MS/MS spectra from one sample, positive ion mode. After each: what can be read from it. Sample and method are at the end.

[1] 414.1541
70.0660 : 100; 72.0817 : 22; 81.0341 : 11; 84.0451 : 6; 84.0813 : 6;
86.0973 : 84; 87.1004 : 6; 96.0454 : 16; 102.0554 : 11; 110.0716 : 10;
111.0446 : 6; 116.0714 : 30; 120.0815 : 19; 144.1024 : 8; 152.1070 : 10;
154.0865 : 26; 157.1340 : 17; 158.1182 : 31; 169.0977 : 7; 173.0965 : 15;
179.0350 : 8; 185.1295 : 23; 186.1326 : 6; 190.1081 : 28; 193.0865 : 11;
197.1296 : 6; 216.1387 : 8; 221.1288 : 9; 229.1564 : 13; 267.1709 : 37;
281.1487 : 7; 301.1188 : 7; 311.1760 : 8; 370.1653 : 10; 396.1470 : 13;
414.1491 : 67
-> Fragments with one fitting formula: 169.0977 C8H13N2O2+, 158.1182 C8H16NO2+, 157.1340 C8H17N2O+, 144.1024 C7H14NO2+, 120.0815 C8H10N+, 116.0714 C5H10NO2+, 111.0446 C6H7O2+, 110.0716 C5H8N3+, 102.0554 C4H8NO2+, 96.0454 C5H6NO+, 86.0973 C5H12N+, 84.0813 C5H10N+, 84.0451 C4H6NO+, 81.0341 C5H5O+, 72.0817 C4H10N+, 70.0660 C4H8N+. Often a marker: 120.0815 (phenylalanine immonium), 86.0973 (leucine or isoleucine immonium), 70.0660 (proline immonium); isomers are possible. No confident formula. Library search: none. Observed at 480 s.

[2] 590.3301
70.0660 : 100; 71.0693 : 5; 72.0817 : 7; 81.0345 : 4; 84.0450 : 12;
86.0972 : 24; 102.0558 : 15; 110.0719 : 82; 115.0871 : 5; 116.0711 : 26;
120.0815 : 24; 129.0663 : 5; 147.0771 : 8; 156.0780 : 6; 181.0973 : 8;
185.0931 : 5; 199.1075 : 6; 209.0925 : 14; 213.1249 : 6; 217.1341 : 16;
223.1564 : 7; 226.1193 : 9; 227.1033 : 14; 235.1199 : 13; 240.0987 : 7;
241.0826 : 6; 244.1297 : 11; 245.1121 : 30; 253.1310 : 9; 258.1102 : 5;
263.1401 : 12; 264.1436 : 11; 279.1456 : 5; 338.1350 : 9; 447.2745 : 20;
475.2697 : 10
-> Best ion formula, uncertain: C28H44N7O7+. Observed at 480 s.
Fragment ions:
- 70.0660 C4H8N+
- 72.0817 C4H10N+
- 81.0345 C5H5O+
- 84.0450 C4H6NO+
- 86.0972 C5H12N+
- 102.0558 C4H8NO2+
- 110.0719 C5H8N3+
- 115.0871 C5H11N2O+
- 116.0711 C5H10NO2+
- 120.0815 C8H10N+
- 129.0663 C5H9N2O2+
- 147.0771 C5H11N2O3+
- 156.0780 C6H10N3O2+
- 181.0973 C9H13N2O2+
- 185.0931 C8H13N2O3+
- 209.0925 C10H13N2O3+
- 213.1249 C10H17N2O3+
- 217.1341 C13H17N2O+
- 223.1564 C11H19N4O+
- 226.1193 C10H16N3O3+
- 227.1033 C10H15N2O4+
- 235.1199 C11H15N4O2+
- 240.0987 C10H14N3O4+
- 241.0826 C10H13N2O5+
- 244.1297 C10H18N3O4+
- 245.1121 C8H15N5O4+•
- 253.1310 C11H17N4O3+
- 263.1401 C14H19N2O3+
- 264.1436 C7H18N7O4+

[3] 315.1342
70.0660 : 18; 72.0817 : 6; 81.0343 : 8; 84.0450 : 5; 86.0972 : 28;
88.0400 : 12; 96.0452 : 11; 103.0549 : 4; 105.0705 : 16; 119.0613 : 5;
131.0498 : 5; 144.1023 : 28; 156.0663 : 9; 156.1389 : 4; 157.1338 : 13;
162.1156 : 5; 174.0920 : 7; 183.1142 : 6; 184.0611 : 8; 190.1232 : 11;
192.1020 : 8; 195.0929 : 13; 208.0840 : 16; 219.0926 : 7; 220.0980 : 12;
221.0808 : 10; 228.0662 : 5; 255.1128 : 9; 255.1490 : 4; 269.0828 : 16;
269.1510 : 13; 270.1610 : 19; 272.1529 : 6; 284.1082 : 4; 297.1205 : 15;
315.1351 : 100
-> Best ion formula, uncertain: C17H19N2O4+. This scan alone may not settle the call. Observed at 481 s.
Fragment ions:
- 70.0660 C4H8N+
- 72.0817 C4H10N+
- 81.0343 C5H5O+
- 84.0450 C4H6NO+
- 86.0972 C5H12N+
- 88.0400 C3H6NO2+
- 96.0452 C5H6NO+
- 103.0549 C8H7+
- 105.0705 C8H9+
- 119.0613 C7H7N2+ (C10H12O4 lost)
- 131.0498 C9H7O+ (C8H12N2O3 lost)
- 144.1023 C7H14NO2+ (C10H5NO2 lost)
- 156.0663 C7H10NO3+ (C10H9NO lost)
- 162.1156 C10H14N2+•
- 174.0920 C11H12NO+ (C6H7NO3 lost)
- 183.1142 C9H15N2O2+ (C8H4O2 lost)
- 184.0611 C8H10NO4+ (C9H9N lost)
- 190.1232 C12H16NO+ (C5H3NO3 lost)
- 192.1020 C11H14NO2+ (C6H5NO2 lost)
- 195.0929 C13H11N2+ (C4H8O4 lost)
- 219.0926 C15H11N2+ (C2H8O4 lost)
- 220.0980 C12H14NO3+ (C5H5NO lost)
- 228.0662 C13H10NO3+ (C4H9NO lost)
- 269.0828 C16H13O4+ (CH6N2 lost)
- 315.1351 precursor

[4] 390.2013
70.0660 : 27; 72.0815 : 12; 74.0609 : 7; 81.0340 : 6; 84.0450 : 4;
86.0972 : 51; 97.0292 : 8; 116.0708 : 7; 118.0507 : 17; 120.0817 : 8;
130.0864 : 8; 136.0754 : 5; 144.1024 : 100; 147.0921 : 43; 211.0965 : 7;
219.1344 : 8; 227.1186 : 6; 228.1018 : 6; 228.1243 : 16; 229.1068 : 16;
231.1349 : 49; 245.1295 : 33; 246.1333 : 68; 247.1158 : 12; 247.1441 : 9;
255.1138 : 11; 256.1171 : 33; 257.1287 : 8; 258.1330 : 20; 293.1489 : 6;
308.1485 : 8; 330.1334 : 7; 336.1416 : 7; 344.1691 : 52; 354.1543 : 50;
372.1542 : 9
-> Fragments with one fitting formula: 147.0921 C9H11N2+, 144.1024 C7H14NO2+, 120.0817 C8H10N+, 118.0507 C4H8NO3+, 116.0708 C5H10NO2+, 97.0292 C5H5O2+, 86.0972 C5H12N+, 81.0340 C5H5O+, 74.0609 C3H8NO+, 72.0815 C4H10N+, 70.0660 C4H8N+. Often a marker: 86.0972 (leucine or isoleucine immonium), 70.0660 (proline immonium); isomers are possible. No confident formula. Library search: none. Observed at 481 s.

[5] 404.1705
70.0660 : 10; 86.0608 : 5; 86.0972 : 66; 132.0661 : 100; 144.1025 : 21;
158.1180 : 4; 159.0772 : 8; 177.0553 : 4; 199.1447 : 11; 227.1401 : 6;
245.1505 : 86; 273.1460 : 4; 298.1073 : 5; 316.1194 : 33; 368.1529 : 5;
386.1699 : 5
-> Fragments with one fitting formula: 159.0772 C6H11N2O3+, 144.1025 C7H14NO2+, 132.0661 C5H10NO3+, 86.0972 C5H12N+, 70.0660 C4H8N+. Often a marker: 86.0972 (leucine or isoleucine immonium); isomers are possible. No confident formula. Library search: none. Observed at 481 s.

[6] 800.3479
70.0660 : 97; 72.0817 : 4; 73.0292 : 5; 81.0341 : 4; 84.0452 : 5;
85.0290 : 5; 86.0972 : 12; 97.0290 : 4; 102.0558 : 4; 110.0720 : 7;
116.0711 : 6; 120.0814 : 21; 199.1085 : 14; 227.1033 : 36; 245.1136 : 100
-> Fragments with one fitting formula: 120.0814 C8H10N+, 116.0711 C5H10NO2+, 110.0720 C5H8N3+, 86.0972 C5H12N+, 85.0290 C4H5O2+, 70.0660 C4H8N+. Often a marker: 120.0814 (phenylalanine immonium), 70.0660 (proline immonium); isomers are possible. No confident formula. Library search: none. Observed at 482 s.

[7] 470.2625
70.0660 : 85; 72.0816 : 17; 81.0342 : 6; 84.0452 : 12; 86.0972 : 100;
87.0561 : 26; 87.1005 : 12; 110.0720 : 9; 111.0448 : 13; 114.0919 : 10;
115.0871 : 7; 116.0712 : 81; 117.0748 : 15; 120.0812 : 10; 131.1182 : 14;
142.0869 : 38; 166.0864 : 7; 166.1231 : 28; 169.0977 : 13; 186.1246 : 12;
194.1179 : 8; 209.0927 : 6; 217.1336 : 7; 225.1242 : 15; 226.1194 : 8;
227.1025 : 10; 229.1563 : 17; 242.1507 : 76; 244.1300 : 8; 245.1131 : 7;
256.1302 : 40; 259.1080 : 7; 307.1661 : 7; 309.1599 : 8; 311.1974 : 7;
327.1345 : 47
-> Fragments with one fitting formula: 169.0977 C8H13N2O2+, 142.0869 C7H12NO2+, 131.1182 C6H15N2O+, 120.0812 C8H10N+, 116.0712 C5H10NO2+, 115.0871 C5H11N2O+, 114.0919 C6H12NO+, 111.0448 C6H7O2+, 110.0720 C5H8N3+, 87.0561 C3H7N2O+, 86.0972 C5H12N+, 84.0452 C4H6NO+, 81.0342 C5H5O+, 72.0816 C4H10N+, 70.0660 C4H8N+. Often a marker: 86.0972 (leucine or isoleucine immonium), 70.0660 (proline immonium); isomers are possible. No confident formula. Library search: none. Observed at 482 s.

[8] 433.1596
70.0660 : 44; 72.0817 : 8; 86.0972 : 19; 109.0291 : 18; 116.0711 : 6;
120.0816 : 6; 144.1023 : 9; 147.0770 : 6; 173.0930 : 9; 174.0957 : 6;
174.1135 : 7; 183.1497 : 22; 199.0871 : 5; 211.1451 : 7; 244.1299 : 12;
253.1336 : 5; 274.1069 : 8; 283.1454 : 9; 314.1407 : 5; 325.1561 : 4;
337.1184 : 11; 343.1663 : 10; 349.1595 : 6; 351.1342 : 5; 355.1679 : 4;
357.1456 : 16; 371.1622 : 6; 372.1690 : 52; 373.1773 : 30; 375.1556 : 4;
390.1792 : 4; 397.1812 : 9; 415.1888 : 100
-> Fragments with one fitting formula: 174.1135 C8H16NO3+, 173.0930 C7H13N2O3+, 147.0770 C5H11N2O3+, 144.1023 C7H14NO2+, 120.0816 C8H10N+, 116.0711 C5H10NO2+, 109.0291 C6H5O2+, 86.0972 C5H12N+, 72.0817 C4H10N+, 70.0660 C4H8N+. Often a marker: 86.0972 (leucine or isoleucine immonium), 70.0660 (proline immonium); isomers are possible. No confident formula. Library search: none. Observed at 482 s.

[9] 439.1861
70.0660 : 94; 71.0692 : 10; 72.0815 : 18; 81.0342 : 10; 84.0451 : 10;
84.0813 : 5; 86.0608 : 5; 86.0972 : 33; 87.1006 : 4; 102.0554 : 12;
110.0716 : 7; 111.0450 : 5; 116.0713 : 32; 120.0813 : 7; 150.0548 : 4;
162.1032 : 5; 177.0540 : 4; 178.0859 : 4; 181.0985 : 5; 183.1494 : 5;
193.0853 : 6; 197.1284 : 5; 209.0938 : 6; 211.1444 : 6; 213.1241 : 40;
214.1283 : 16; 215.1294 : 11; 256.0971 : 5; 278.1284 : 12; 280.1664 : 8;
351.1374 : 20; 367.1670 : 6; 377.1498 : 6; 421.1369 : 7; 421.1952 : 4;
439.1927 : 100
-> Fragments with one fitting formula: 162.1032 C9H12N3+, 120.0813 C8H10N+, 116.0713 C5H10NO2+, 110.0716 C5H8N3+, 102.0554 C4H8NO2+, 86.0972 C5H12N+, 84.0813 C5H10N+, 84.0451 C4H6NO+, 81.0342 C5H5O+, 72.0815 C4H10N+, 70.0660 C4H8N+. Often a marker: 86.0972 (leucine or isoleucine immonium), 70.0660 (proline immonium); isomers are possible. No confident formula. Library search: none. Observed at 482 s.

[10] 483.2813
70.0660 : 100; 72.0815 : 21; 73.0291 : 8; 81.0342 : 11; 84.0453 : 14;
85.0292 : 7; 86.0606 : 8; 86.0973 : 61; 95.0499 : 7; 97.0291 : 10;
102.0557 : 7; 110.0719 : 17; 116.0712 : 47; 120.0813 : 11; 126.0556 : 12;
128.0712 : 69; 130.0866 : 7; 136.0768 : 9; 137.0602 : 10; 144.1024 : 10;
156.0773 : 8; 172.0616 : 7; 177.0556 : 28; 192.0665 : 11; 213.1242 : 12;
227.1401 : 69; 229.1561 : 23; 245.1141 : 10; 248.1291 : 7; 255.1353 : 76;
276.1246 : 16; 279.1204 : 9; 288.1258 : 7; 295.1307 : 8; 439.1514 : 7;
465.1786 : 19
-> C23H39N4O7+; most likely C23H38N4O7 as [M+H]+. No structure assigned. Observed at 483 s.
Fragment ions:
- 70.0660 C4H8N+
- 72.0815 C4H10N+
- 73.0291 C3H5O2+
- 81.0342 C5H5O+
- 84.0453 C4H6NO+
- 85.0292 C4H5O2+
- 86.0606 C4H8NO+
- 86.0973 C5H12N+
- 95.0499 C6H7O+
- 97.0291 C5H5O2+
- 102.0557 C4H8NO2+
- 110.0719 C5H8N3+
- 116.0712 C5H10NO2+
- 120.0813 C8H10N+
- 126.0556 C6H8NO2+
- 128.0712 C6H10NO2+
- 130.0866 C6H12NO2+
- 136.0768 C8H10NO+
- 137.0602 C8H9O2+
- 144.1024 C7H14NO2+
- 156.0773 C6H10N3O2+
- 172.0616 C7H10NO4+
- 177.0556 C10H9O3+
- 192.0665 C10H10NO3+
- 213.1242 C10H17N2O3+
- 227.1401 C11H19N2O3+
- 229.1561 C11H21N2O3+
- 245.1141 C10H17N2O5+
- 248.1291 C14H18NO3+
- 255.1353 C12H19N2O4+
- 276.1246 C15H18NO4+
- 279.1204 C10H19N2O7+
- 295.1307 C14H19N2O5+ (C9H20N2O2 lost)

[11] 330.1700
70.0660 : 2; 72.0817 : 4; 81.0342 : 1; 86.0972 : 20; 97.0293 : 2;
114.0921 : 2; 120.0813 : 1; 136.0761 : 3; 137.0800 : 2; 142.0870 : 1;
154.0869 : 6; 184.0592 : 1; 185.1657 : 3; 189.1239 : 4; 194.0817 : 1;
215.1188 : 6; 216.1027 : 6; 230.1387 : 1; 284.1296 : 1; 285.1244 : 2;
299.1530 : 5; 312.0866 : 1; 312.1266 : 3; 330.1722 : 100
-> Tentative formulas, best first: C19H24NO4+ (64% of fragment height). Assuming C19H24NO4+: assigned ions: 284.1296 C17H18NO3+, 216.1027 C13H14NO2+, 194.0817 C10H12NO3+, 154.0869 C8H12NO2+, 142.0870 C7H12NO2+, 136.0761 C8H10NO+, 120.0813 C8H10N+, 114.0921 C6H12NO+, 97.0293 C5H5O2+, 86.0972 C5H12N+, 81.0342 C5H5O+, 72.0817 C4H10N+, 70.0660 C4H8N+. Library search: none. Observed at 483 s.

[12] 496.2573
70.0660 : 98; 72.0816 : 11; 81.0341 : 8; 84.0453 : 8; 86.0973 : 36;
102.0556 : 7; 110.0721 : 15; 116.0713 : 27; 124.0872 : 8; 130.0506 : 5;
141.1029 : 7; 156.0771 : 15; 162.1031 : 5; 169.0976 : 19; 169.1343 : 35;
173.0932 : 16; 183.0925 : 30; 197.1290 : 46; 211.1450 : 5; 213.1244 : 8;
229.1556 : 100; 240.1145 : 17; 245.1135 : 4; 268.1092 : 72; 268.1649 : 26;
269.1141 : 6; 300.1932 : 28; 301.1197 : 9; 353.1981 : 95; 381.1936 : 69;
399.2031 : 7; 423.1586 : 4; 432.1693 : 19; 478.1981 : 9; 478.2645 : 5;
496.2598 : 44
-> Fragments with one fitting formula: 173.0932 C7H13N2O3+, 169.1343 C9H17N2O+, 169.0976 C8H13N2O2+, 162.1031 C9H12N3+, 156.0771 C6H10N3O2+, 141.1029 C7H13N2O+, 130.0506 C5H8NO3+, 124.0872 C6H10N3+, 116.0713 C5H10NO2+, 110.0721 C5H8N3+, 102.0556 C4H8NO2+, 86.0973 C5H12N+, 84.0453 C4H6NO+, 81.0341 C5H5O+, 72.0816 C4H10N+, 70.0660 C4H8N+. Often a marker: 110.0721 (histidine immonium), 86.0973 (leucine or isoleucine immonium), 70.0660 (proline immonium); isomers are possible. No confident formula. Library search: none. Observed at 483 s.

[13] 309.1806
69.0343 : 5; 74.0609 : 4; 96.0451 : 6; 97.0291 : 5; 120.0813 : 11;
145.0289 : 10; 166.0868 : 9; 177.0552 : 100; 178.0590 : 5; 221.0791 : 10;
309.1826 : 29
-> Best ion formula, uncertain: C16H25N2O4+. Another ion of the same compound would help confirm this. Observed at 484 s.
Fragment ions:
- 69.0343 C4H5O+
- 74.0609 C3H8NO+
- 96.0451 C5H6NO+
- 97.0291 C5H5O2+
- 120.0813 C8H10N+ (C8H15NO4 lost)
- 145.0289 C9H5O2+ (C7H20N2O2 lost)
- 166.0868 C9H12NO2+ (C7H13NO2 lost)
- 177.0552 C10H9O3+ (C6H16N2O lost)
- 309.1826 precursor

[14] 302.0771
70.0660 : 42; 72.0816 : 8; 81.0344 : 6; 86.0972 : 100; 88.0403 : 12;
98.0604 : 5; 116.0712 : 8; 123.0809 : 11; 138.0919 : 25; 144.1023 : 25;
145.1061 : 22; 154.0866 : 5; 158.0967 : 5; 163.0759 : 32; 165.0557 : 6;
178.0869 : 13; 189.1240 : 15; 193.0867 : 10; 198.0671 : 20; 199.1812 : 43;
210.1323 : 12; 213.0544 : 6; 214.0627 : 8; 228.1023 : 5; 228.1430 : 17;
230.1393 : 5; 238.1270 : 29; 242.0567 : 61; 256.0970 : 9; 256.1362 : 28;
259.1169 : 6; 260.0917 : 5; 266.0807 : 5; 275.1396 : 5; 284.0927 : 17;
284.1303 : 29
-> Neutral losses: C2H4O2 to 242.0567. Fragments with one fitting formula: 138.0919 C8H12NO+, 123.0809 C8H11O+, 116.0712 C5H10NO2+, 98.0604 C5H8NO+, 88.0403 C3H6NO2+, 86.0972 C5H12N+, 81.0344 C5H5O+, 72.0816 C4H10N+, 70.0660 C4H8N+. Often a marker: 86.0972 (leucine or isoleucine immonium), 70.0660 (proline immonium); isomers are possible. No confident formula. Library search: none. Observed at 485 s.

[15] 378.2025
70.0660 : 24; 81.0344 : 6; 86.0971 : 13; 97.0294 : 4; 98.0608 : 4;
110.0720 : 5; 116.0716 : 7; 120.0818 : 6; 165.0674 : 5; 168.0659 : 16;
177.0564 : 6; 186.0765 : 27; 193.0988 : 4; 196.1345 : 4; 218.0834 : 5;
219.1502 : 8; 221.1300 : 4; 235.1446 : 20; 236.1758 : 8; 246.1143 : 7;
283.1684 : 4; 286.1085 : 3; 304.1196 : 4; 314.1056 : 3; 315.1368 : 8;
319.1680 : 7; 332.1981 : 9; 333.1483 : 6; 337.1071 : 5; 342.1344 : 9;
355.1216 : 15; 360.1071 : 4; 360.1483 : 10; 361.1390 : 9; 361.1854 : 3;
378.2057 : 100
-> Best ion formula, uncertain: C19H28N3O5+. Observed at 485 s.
Fragment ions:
- 70.0660 C4H8N+
- 81.0344 C5H5O+
- 86.0971 C5H12N+
- 97.0294 C5H5O2+
- 98.0608 C5H8NO+
- 110.0720 C5H8N3+
- 116.0716 C5H10NO2+
- 120.0818 C8H10N+
- 165.0674 C8H9N2O2+
- 168.0659 C8H10NO3+
- 177.0564 C10H9O3+
- 186.0765 C8H12NO4+ (C11H16N2O lost)
- 193.0988 C10H13N2O2+ (C9H15NO3 lost)
- 196.1345 C11H18NO2+ (C8H10N2O3 lost)
- 219.1502 C13H19N2O+ (C6H9NO4 lost)
- 221.1300 C12H17N2O2+ (C7H11NO3 lost)
- 235.1446 C13H19N2O2+ (C6H9NO3 lost)
- 246.1143 C14H16NO3+ (C5H12N2O2 lost)
- 283.1684 C17H21N3O+•
- 286.1085 C16H16NO4+ (C3H12N2O lost)
- 304.1196 C16H18NO5+ (C3H10N2 lost)
- 332.1981 C18H26N3O3+ (CH2O2 lost)
- 378.2057 precursor
Chance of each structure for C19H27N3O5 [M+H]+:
- Val-Tyr-Pro, CC(C)C(N)C(=O)NC(Cc1ccc(O)cc1)C(=O)N1CCCC1C(=O)O (10%)
- not listed (90%)

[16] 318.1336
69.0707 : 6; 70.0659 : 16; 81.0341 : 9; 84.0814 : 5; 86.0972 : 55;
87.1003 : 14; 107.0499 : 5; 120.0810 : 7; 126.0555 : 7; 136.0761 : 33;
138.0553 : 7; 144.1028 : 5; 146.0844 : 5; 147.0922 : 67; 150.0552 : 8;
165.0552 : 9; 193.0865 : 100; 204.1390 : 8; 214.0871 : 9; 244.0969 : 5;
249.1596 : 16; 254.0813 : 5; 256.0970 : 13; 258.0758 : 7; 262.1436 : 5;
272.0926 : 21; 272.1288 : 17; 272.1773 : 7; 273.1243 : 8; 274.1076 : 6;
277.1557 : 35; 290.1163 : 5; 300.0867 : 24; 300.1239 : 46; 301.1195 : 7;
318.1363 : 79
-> C17H20NO5+; most likely C17H19NO5 as [M+H]+. No structure assigned. Observed at 485 s.
Fragment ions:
- 69.0707 C5H9+
- 70.0659 C4H8N+
- 81.0341 C5H5O+
- 84.0814 C5H10N+
- 86.0972 C5H12N+
- 107.0499 C7H7O+
- 120.0810 C8H10N+ (C9H10O5 lost)
- 126.0555 C6H8NO2+ (C11H12O3 lost)
- 136.0761 C8H10NO+ (C9H10O4 lost)
- 138.0553 C7H8NO2+ (C10H12O3 lost)
- 144.1028 C7H14NO2+ (C10H6O3 lost)
- 150.0552 C8H8NO2+ (C9H12O3 lost)
- 165.0552 C9H9O3+ (C8H11NO2 lost)
- 193.0865 C11H13O3+ (C6H7NO2 lost)
- 204.1390 C13H18NO+ (C4H2O4 lost)
- 214.0871 C13H12NO2+ (C4H8O3 lost)
- 256.0970 C15H14NO3+ (C2H6O2 lost)
- 272.0926 C15H14NO4+ (C2H6O lost)
- 272.1288 C16H18NO3+ (CH2O2 lost)
- 274.1076 C15H16NO4+ (C2H4O lost)
- 300.1239 C17H18NO4+ (H2O lost)
- 318.1363 precursor

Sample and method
Source given for the study: cereal vinegar sediment (food)
Acquired on: Q Exactive HF-X
Material: cereal vinegar sediment
Extract: 80% methanol
Method: positive mode, HSS T3, Q Exactive HF-X
Project: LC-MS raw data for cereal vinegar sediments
Tags: cereal vinegar sediment, LC-MS
